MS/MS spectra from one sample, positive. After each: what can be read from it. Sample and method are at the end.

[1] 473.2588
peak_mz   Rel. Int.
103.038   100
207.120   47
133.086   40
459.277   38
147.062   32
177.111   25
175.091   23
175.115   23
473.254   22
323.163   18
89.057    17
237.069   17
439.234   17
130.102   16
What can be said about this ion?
Ion formula probably C20H41O12+. Some main peaks are unassigned, so the spectrum may be mixed. Retention time: 187 s.

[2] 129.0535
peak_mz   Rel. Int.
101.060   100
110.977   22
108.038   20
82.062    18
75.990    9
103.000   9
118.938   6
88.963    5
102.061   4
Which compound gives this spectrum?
Precursor loses CO to 101.060. By mass alone: 101.060 C5H9O2+. Retention time: 191 s.

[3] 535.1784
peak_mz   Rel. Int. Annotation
279.085   100       C14H15O6+
280.088   13
295.050   10
281.093   8
341.013   6         C13H9O11+ loss of C11H23NaO
247.070   6
441.841   6
202.056   5
130.886   5
221.051   5
297.133   5         C15H21O6+
208.977   5         CH5O12+
263.104   5         C16H16NaO2+
261.075   5         C14H13O5+
Identity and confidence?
Ion formula probably C24H32NaO12+. A better scan would help confirm this. Confidence 0.77. Retention time: 203 s.

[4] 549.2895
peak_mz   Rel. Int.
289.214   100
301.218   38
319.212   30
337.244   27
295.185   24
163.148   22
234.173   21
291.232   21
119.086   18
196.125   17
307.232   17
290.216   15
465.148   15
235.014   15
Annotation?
By mass alone: 163.148 C12H19+, 119.086 C9H11+. Retention time: 254 s.

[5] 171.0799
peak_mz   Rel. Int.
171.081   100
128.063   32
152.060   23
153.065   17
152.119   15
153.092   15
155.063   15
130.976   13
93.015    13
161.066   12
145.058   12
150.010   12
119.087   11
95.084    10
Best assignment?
Ion C12H11O+, likely [M+H]+ of C12H10O; structure open. Some main peaks are unassigned, so the spectrum may be mixed. Retention time: 258 s.

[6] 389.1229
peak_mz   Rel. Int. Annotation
185.095   100       C13H13O+
170.071   15        C12H10O+•
186.099   14
389.124   9         C20H21O8+ (precursor)
231.102   6         C14H15O3+ loss of C6H6O5
343.117   4         C19H19O6+ loss of CH2O2
152.060   4
187.102   4
159.027   4
227.115   4
169.062   3
228.113   3
297.108   3
225.091   3
Which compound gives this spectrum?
Ion formula probably C20H21O8+. Confidence 0.76. Retention time: 276 s.

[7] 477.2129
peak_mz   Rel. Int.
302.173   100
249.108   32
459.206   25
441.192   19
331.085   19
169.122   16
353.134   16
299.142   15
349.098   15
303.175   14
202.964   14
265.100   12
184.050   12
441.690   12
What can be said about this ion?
Precursor loses 2 H2O to 441.192. By mass alone: 169.122 C10H17O2+. Retention time: 288 s.

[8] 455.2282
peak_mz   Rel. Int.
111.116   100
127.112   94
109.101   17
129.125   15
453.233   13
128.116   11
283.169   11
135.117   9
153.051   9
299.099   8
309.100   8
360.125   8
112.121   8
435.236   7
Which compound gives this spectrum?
By mass alone: 135.117 C10H15+, 127.112 C8H15O+, 111.116 C8H15+, 109.101 C8H13+. Retention time: 289 s.

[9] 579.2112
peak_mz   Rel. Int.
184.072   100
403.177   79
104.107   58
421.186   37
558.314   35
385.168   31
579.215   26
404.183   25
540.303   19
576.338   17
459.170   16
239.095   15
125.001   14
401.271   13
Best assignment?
Ranked ion formulas (unconfirmed): C26H35N4O9S+ (score 0.13, explains 71%). Precursor loses C6H8O6 to 403.177. By mass alone: 104.107 C5H14NO+. Often a marker: 104.107 (choline); isomers are possible. Retention time: 338 s.

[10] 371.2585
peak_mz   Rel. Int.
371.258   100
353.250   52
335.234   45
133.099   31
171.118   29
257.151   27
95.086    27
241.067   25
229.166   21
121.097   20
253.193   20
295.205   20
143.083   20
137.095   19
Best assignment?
Ion formula probably C24H35O3+. Some main peaks are unassigned, so the spectrum may be mixed. Retention time: 347 s.

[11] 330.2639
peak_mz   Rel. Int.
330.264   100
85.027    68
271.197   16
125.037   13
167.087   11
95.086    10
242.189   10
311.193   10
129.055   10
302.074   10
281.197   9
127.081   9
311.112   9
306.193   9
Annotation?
Ion formula probably C18H36NO4+. Retention time: 362 s.

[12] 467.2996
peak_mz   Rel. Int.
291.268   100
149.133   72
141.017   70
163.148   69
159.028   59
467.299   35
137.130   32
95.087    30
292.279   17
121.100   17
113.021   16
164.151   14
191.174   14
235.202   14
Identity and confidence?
Composition C26H43O7+; not identified further. Retention time: 405 s.

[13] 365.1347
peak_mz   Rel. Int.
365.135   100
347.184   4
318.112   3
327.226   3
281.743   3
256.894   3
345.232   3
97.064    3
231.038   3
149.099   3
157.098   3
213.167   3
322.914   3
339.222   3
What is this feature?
Composition C20H22NaO5+; not identified further. This ion alone may not settle the call. Retention time: 488 s.

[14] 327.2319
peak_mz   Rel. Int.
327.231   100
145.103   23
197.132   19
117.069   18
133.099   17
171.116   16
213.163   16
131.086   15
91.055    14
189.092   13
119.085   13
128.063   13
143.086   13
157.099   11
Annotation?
Composition C22H31O2+; not identified further. Retention time: 589 s.

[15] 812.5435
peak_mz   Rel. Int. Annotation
184.073   100
794.533   12        C44H77NO9P+ loss of H2O
776.525   11
124.999   7         C2H6O4P+
185.076   7
795.540   5
777.526   5
Which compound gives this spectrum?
Tentatively the lipid PC 36:5;O2 (C44H78NO10P, [M+H]+). Confidence 0.69. Retention time: 594 s.

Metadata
Species: Homo sapiens
Mass spectrometer: maXis 4G
Preparation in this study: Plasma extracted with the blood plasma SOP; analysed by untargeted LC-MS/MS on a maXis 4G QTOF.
Material: blood plasma
Clinical group: healthy
Title: Nobel twin study blood plasma
